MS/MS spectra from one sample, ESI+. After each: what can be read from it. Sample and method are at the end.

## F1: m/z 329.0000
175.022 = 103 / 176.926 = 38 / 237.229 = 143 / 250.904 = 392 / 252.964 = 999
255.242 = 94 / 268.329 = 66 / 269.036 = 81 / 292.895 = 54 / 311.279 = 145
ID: C10H14KN2O4S2+; most likely C10H14N2O4S2 as [M+K]+. No structure assigned. Likely class: Benzene and substituted derivatives. A better scan would help confirm this. Estimated probability 0.93. tR 238 s.
Peak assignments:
269.036 C9H14KN2O3S+ (COS lost)
175.022 C10H7OS+ (H7KN2O3S lost)

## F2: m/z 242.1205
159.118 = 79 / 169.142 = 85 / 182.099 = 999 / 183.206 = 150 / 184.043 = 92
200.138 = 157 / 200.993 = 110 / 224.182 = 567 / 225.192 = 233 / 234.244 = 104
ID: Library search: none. No formula scored well. Losses from the precursor: C2H4O2 to 182.099. Low-mass fragments fit 159.118 C12H15+. tR 352 s.

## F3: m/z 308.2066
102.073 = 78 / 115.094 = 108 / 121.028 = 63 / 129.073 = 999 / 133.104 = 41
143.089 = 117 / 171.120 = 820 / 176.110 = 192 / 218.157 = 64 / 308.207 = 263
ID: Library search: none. Formula candidates: C18H30NOS+ (score 0.18, explains 73%). tR 361 s.

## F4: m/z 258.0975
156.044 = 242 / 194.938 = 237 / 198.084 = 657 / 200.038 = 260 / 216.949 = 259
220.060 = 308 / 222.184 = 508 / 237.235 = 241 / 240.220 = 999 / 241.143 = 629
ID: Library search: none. No formula scored well. tR 609 s.

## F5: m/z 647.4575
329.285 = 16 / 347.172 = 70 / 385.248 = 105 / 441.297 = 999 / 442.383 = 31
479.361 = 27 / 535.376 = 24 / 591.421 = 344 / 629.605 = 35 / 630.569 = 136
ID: Tentative composition C42H64O3P+. A better scan would help confirm this. tR 1490 s.

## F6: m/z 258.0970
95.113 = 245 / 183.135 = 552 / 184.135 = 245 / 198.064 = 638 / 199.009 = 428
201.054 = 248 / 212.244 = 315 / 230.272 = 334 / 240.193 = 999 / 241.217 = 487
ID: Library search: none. No formula scored well. tR 1631 s.

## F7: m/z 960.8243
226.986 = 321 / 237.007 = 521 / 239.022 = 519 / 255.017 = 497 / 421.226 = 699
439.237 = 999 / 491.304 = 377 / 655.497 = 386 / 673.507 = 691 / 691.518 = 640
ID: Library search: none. No formula scored well. tR 1650 s.

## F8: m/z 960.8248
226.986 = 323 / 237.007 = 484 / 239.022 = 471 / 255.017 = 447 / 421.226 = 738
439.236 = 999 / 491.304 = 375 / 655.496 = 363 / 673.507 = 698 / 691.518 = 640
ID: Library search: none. No formula scored well. tR 1670 s.

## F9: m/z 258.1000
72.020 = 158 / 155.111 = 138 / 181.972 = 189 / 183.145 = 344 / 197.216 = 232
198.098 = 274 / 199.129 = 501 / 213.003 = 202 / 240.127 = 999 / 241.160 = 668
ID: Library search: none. No formula scored well. tR 1897 s.

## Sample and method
MS platform: LTQ Velos ETD
This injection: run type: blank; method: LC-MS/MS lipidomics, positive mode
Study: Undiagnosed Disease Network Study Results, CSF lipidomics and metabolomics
